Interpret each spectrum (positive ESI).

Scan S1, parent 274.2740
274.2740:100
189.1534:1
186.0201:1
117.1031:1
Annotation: Ion formula probably C16H36NO2+.

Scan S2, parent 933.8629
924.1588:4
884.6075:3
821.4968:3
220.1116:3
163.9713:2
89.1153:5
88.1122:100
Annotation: Ion formula probably C58H113N2O6+. This ion alone may not settle the call.
Assigned peaks: m/z 88.1122 C5H14N+

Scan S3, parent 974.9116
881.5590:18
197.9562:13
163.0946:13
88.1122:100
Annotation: Ion formula probably C62H120NO6+. Likely class: Glycerolipids.

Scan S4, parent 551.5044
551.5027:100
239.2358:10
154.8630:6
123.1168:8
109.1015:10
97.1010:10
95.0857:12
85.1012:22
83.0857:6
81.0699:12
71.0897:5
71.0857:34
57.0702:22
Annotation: Ion formula probably C35H67O4+.
Assigned peaks: m/z 551.5027 C35H67O4+ (precursor) | m/z 123.1168 C9H15+ | m/z 109.1015 C8H13+ | m/z 97.1010 C7H13+ | m/z 95.0857 C7H11+ | m/z 85.1012 C6H13+ | m/z 83.0857 C6H11+ | m/z 81.0699 C6H9+ | m/z 71.0857 C5H11+ | m/z 57.0702 C4H9+

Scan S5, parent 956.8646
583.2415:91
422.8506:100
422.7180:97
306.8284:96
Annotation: Ion formula probably C61H114NO6+. Some main peaks are unassigned, so the spectrum may be mixed.

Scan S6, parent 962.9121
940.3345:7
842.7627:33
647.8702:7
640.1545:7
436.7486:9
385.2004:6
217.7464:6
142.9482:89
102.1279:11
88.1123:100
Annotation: Small ions: 102.1279 C6H16N+, 88.1123 C5H14N+.

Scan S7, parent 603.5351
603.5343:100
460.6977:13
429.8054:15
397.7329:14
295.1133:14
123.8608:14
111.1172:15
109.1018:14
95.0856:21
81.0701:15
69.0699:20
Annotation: Ion formula probably C39H71O4+.
Assigned peaks: m/z 603.5343 C39H71O4+ (precursor) | m/z 111.1172 C8H15+ | m/z 109.1018 C8H13+ | m/z 95.0856 C7H11+ | m/z 81.0701 C6H9+ | m/z 69.0699 C5H9+

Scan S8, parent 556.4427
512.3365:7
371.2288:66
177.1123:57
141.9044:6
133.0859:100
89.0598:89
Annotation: Likely Octaethylene glycol monododecyl ether, CCCCCCCCCCCCOCCOCCOCCOCCOCCOCCOCCOCCO or a close isomer (C28H58O9, [M+NH4]+). Likely class: Organooxygen compounds.
Possible structures for C28H58O9 [M+NH4]+ (probability): Octaethylene glycol monododecyl ether, CCCCCCCCCCCCOCCOCCOCCOCCOCCOCCOCCOCCO: 0.75 | not listed: 0.25
Assigned peaks: m/z 371.2288 C16H35O9+ | m/z 177.1123 C8H17O4+ | m/z 133.0859 C6H13O3+ | m/z 89.0598 C4H9O2+

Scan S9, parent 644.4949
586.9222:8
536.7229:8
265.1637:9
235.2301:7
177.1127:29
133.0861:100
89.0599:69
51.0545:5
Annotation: Ion C32H70NO11+, likely [M+NH4]+ of C32H66O11; structure open. Likely class: Organooxygen compounds.
Possible structures for C32H66O11 [M+NH4]+ (probability): CCCCCCCCCCCCOCCOCCOCCOCCOCCOCCOCCOCCOCCOCCO: 0.37 | CC(C)CC(C)CC(CC(C)C)OCCOCCOCCOCCOCCOCCOCCOCCOCCOCCO: 0.06 | CCCCCCCCCCC(C)OCCOCCOCCOCCOCCOCCOCCOCCOCCOCCO (in silico): 0.04 | not listed: 0.53
Assigned peaks: m/z 265.1637 C12H25O6+ | m/z 177.1127 C8H17O4+ | m/z 133.0861 C6H13O3+ | m/z 89.0599 C4H9O2+

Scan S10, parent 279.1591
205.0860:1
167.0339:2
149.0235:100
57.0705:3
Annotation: Ion C16H23O4+, likely [M+H]+ of C16H22O4; structure open. Likely class: Benzene and substituted derivatives.
Possible structures for C16H22O4 [M+H]+ (probability): Dibutyl phthalate, CCCCOC(=O)c1ccccc1C(=O)OCCCC: 0.48 | Octyl hydrogen phthalate, CCCCCCCCOC(=O)c1ccccc1C(=O)O: 0.09 | Diisobutyl phthalate, CC(C)COC(=O)c1ccccc1C(=O)OCC(C)C: 0.07 | Butyl isobutyl phthalate, CCCCOC(=O)c1ccccc1C(=O)OCC(C)C: 0.04 | not listed: 0.32
Assigned peaks: m/z 149.0235 C8H5O3+

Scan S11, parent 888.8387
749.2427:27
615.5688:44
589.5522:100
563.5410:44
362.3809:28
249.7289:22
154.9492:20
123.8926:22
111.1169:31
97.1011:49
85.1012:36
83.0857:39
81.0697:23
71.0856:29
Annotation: The ion is C57H110NO5+.

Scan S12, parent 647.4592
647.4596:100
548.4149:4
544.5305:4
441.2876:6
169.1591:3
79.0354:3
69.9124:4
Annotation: Ion formula probably C42H64O3P+. This scan alone may not settle the call.

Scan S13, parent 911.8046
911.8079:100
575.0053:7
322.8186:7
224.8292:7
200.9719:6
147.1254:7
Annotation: The ion is C57H108NaO6+. This ion alone may not settle the call.

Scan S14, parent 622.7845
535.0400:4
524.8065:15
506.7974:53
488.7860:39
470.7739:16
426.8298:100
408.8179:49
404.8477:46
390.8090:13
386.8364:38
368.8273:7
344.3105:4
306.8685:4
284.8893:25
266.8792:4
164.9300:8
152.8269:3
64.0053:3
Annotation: Likely inorganic or metal-containing ion.

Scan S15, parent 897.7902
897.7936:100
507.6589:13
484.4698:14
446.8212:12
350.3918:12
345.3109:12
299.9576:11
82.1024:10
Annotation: The ion is C56H106NaO6+. This ion alone may not settle the call.

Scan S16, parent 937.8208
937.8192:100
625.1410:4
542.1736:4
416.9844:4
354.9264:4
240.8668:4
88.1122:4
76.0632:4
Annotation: The ion is C59H110NaO6+. This ion alone may not settle the call.

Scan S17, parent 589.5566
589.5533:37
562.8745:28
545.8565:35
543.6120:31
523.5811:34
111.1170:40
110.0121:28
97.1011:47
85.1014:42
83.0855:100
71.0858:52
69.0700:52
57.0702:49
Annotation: Ion formula probably C39H73O3+.
Assigned peaks: m/z 589.5533 C39H73O3+ (precursor) | m/z 111.1170 C8H15+ | m/z 97.1011 C7H13+ | m/z 85.1014 C6H13+ | m/z 83.0855 C6H11+ | m/z 71.0858 C5H11+ | m/z 69.0700 C5H9+ | m/z 57.0702 C4H9+

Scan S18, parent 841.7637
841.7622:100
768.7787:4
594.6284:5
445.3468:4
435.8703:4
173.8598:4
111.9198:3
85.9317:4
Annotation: The ion is C53H102NaO5+. This ion alone may not settle the call.

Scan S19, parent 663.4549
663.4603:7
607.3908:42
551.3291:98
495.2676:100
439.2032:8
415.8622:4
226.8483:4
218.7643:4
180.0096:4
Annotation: Likely Tris(2,4-di-tert-butylphenyl)phosphate, CC(C)(C)c1ccc(OP(=O)(Oc2ccc(C(C)(C)C)cc2C(C)(C)C)Oc2ccc(C(C)(C)C)cc2C(C)(C)C)c(C(C)(C)C)c1 (C42H63O4P, [M+H]+). Likely class: Organic phosphoric acids and derivatives.
Possible structures for C42H63O4P [M+H]+ (probability): Tris(2,4-di-tert-butylphenyl)phosphate, CC(C)(C)c1ccc(OP(=O)(Oc2ccc(C(C)(C)C)cc2C(C)(C)C)Oc2ccc(C(C)(C)C)cc2C(C)(C)C)c(C(C)(C)C)c1: 0.80 | tris(3,5-ditert-butylphenyl) phosphate, CC(C)(C)c1cc(OP(=O)(Oc2cc(C(C)(C)C)cc(C(C)(C)C)c2)Oc2cc(C(C)(C)C)cc(C(C)(C)C)c2)cc(C(C)(C)C)c1: 0.04 | not listed: 0.16
Assigned peaks: m/z 663.4603 C42H64O4P+ (precursor) | m/z 607.3908 C38H56O4P+ (loss of C4H8) | m/z 551.3291 C34H48O4P+ | m/z 495.2676 C30H40O4P+ | m/z 439.2032 C26H32O4P+

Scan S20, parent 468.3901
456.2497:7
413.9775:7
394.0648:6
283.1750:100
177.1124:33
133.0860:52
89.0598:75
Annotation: Ion C24H54NO7+, likely [M+NH4]+ of C24H50O7; structure open. Likely class: Organooxygen compounds.
Possible structures for C24H50O7 [M+NH4]+ (probability): Hexaethylene glycol monododecyl ether, CCCCCCCCCCCCOCCOCCOCCOCCOCCOCCO: 0.15 | CCCCCCCCCCC(C)OCCOCCOCCOCCOCCOCCO (in silico): 0.05 | CCCCCCCC(CCCC)OCCOCCOCCOCCOCCOCCO: 0.04 | not listed: 0.76
Assigned peaks: m/z 283.1750 C12H27O7+

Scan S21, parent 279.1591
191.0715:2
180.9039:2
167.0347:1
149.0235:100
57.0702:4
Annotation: Ion C16H23O4+, likely [M+H]+ of C16H22O4; structure open. Likely class: Benzene and substituted derivatives.
Possible structures for C16H22O4 [M+H]+ (probability): Dibutyl phthalate, CCCCOC(=O)c1ccccc1C(=O)OCCCC: 0.27 | Octyl hydrogen phthalate, CCCCCCCCOC(=O)c1ccccc1C(=O)O: 0.10 | Diisobutyl phthalate, CC(C)COC(=O)c1ccccc1C(=O)OCC(C)C: 0.08 | not listed: 0.55
Assigned peaks: m/z 149.0235 C8H5O3+

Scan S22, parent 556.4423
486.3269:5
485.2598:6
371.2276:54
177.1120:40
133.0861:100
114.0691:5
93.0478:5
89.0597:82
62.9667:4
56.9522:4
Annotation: Likely Octaethylene glycol monododecyl ether, CCCCCCCCCCCCOCCOCCOCCOCCOCCOCCOCCOCCO or a close isomer (C28H58O9, [M+NH4]+). Likely class: Organooxygen compounds.
Possible structures for C28H58O9 [M+NH4]+ (probability): Octaethylene glycol monododecyl ether, CCCCCCCCCCCCOCCOCCOCCOCCOCCOCCOCCOCCO: 0.75 | not listed: 0.25
Assigned peaks: m/z 371.2276 C16H35O9+ | m/z 177.1120 C8H17O4+ | m/z 133.0861 C6H13O3+ | m/z 89.0597 C4H9O2+

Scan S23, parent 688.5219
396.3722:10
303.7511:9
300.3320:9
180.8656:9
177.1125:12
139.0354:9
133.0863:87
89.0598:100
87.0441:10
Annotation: Ion C34H74NO12+, likely [M+NH4]+ of C34H70O12; structure open. Likely class: Organooxygen compounds.
Possible structures for C34H70O12 [M+NH4]+ (probability): CCCCCCCCCCCCOCCOCCOCCOCCOCCOCCOCCOCCOCCOCCOCCO: 0.36 | CCCCCCCCCCC(C)OCCOCCOCCOCCOCCOCCOCCOCCOCCOCCOCCO (in silico): 0.04 | not listed: 0.60
Assigned peaks: m/z 177.1125 C8H17O4+ | m/z 133.0863 C6H13O3+ | m/z 89.0598 C4H9O2+ | m/z 87.0441 C4H7O2+

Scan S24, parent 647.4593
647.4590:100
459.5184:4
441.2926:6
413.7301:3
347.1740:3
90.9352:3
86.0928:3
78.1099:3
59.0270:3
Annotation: Likely Irgafos 168, CC(C)(C)c1ccc(OP(Oc2ccc(C(C)(C)C)cc2C(C)(C)C)Oc2ccc(C(C)(C)C)cc2C(C)(C)C)c(C(C)(C)C)c1 (C42H63O3P, [M+H]+).

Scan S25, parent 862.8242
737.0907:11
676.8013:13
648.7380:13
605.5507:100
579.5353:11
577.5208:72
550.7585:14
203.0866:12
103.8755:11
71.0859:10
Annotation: Ion C55H108NO5+, likely [M+NH4]+ of C55H104O5; structure open.
Assigned peaks: m/z 648.7380 C45H94N+ | m/z 605.5507 C39H73O4+ | m/z 579.5353 C37H71O4+ | m/z 577.5208 C37H69O4+ | m/z 71.0859 C5H11+

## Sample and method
Organism: Homo sapiens
Mass spectrometer: Thermo Q Exactive Orbitrap
This injection: strain: 22Rv1; extract: butanol-methanol 1:1; genotype: wild type control; material: prostate cancer cells; chromatography: Reversed phase; Acquity CSH C18 (100 x 2.1mm, 1.7um); condition: 22rv1_CTL
Dataset: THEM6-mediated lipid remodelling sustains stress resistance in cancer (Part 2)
